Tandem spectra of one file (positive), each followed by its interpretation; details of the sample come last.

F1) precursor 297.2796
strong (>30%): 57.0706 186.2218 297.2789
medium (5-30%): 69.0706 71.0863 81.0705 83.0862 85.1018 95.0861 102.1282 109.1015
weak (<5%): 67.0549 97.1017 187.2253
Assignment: Ion C19H37O2+, likely [M+H]+ of C19H36O2; structure open. Eluted at 14.0 min.

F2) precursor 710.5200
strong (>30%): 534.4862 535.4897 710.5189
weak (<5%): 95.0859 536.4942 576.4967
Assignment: Tentatively alpha-glucuronyl ceramide, CCCCCCCCCCCCCCCC(O)C(COC1OC(C(=O)O)C(O)C(O)C1O)NC(=O)CCCCCCCCCCCCC or a related isomer (C38H73NO9, [M+Na]+). Class: Sphingolipids. This ion alone may not settle the call. Eluted at 14.1 min.
Peak assignments: 534.4862 C32H65NNaO3+; 710.5189 precursor

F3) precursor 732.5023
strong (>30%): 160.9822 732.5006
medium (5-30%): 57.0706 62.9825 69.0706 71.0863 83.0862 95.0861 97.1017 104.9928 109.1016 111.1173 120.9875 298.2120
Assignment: Small ions: 111.1173 C8H15+, 109.1016 C8H13+, 97.1017 C7H13+, 95.0861 C7H11+, 83.0862 C6H11+, 71.0863 C5H11+, 69.0706 C5H9+, 57.0706 C4H9+. Eluted at 14.1 min.

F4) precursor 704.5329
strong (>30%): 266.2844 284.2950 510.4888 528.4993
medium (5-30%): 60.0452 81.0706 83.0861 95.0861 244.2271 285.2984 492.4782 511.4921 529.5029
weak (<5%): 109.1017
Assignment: Tentatively Alpha-Galactouronosylceramide II, CCCCCCCCCCCCCCCC(O)C(COC1OC(C(=O)O)C(O)C(O)C1O)NC(=O)C(O)CCCCCCCCCCCC or a related isomer (C38H73NO10, [M+H]+). Class: Sphingolipids. Eluted at 14.1 min.
Ranked candidates for C38H73NO10 [M+H]+: 0.68 Alpha-Galactouronosylceramide II, CCCCCCCCCCCCCCCC(O)C(COC1OC(C(=O)O)C(O)C(O)C1O)NC(=O)C(O)CCCCCCCCCCCC; 0.32 not listed
Peak assignments: 60.0452 C2H6NO+; 81.0706 C6H9+; 83.0861 C6H11+; 95.0861 C7H11+; 109.1017 C8H13+; 244.2271 C14H30NO2+; 266.2844 C18H36N+; 284.2950 C18H38NO+; 492.4782 C32H62NO2+; 510.4888 C32H64NO3+; 528.4993 C32H66NO4+

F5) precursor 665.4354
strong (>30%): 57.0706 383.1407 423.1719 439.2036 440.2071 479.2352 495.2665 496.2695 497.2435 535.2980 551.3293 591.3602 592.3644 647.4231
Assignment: Losses from the precursor: H2O to 647.4231. Small ions: 57.0706 C4H9+. Eluted at 14.1 min.

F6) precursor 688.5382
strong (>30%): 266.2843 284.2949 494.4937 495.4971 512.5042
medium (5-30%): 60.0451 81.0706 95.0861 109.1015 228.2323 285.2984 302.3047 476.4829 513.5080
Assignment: Likely alpha-glucuronyl ceramide, CCCCCCCCCCCCCCCC(O)C(COC1OC(C(=O)O)C(O)C(O)C1O)NC(=O)CCCCCCCCCCCCC or a close isomer (C38H73NO9, [M+H]+). Eluted at 14.1 min.
Ranked candidates for C38H73NO9 [M+H]+: 0.73 alpha-glucuronyl ceramide, CCCCCCCCCCCCCCCC(O)C(COC1OC(C(=O)O)C(O)C(O)C1O)NC(=O)CCCCCCCCCCCCC; 0.27 not listed
Peak assignments: 60.0451 C2H6NO+; 81.0706 C6H9+; 95.0861 C7H11+; 109.1015 C8H13+; 228.2323 C14H30NO+; 266.2843 C18H36N+; 284.2949 C18H38NO+; 302.3047 C18H40NO2+; 476.4829 C32H62NO+; 494.4937 C32H64NO2+; 512.5042 C32H66NO3+

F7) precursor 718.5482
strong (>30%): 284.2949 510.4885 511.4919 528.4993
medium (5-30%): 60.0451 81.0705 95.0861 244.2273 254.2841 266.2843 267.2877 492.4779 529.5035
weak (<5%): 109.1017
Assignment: Ion C39H76NO10+, likely [M+H]+ of C39H75NO10; structure open. Class: Sphingolipids. Eluted at 14.1 min.
Ranked candidates for C39H75NO10 [M+H]+: 0.16 CCCCCCCCCCCCCCCC(O)C(COC1OC(C(=O)OC)C(O)C(O)C1O)NC(=O)C(O)CCCCCCCCCCCC; 0.84 not listed
Peak assignments: 60.0451 C2H6NO+; 81.0705 C6H9+; 95.0861 C7H11+; 109.1017 C8H13+; 244.2273 C14H30NO2+; 254.2841 C17H36N+; 266.2843 C18H36N+; 284.2949 C18H38NO+; 492.4779 C32H62NO2+; 510.4885 C32H64NO3+; 528.4993 C32H66NO4+

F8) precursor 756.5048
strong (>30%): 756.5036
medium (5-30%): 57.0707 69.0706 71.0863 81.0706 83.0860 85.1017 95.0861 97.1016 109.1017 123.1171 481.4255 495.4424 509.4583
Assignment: Ion C39H75KNO10+, likely [M+K]+ of C39H75NO10; structure open. This ion alone may not settle the call. Eluted at 14.1 min.
Peak assignments: 57.0707 C4H9+; 69.0706 C5H9+; 71.0863 C5H11+; 81.0706 C6H9+; 83.0860 C6H11+; 85.1017 C6H13+; 95.0861 C7H11+; 97.1016 C7H13+; 109.1017 C8H13+; 123.1171 C9H15+; 481.4255 C30H57O4+; 495.4424 C31H59O4+; 509.4583 C32H61O4+; 756.5036 precursor

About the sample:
Listed for the study as a whole: Synechococcus, environmental samples
Acquired on: Q Exactive HF-X
Preparation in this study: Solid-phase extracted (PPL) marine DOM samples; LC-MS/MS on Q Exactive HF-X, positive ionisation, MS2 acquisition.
Method: positive mode, MS2, Q Exactive HF-X
Title: DOM Interlab-LCMS 2021 - lab 18
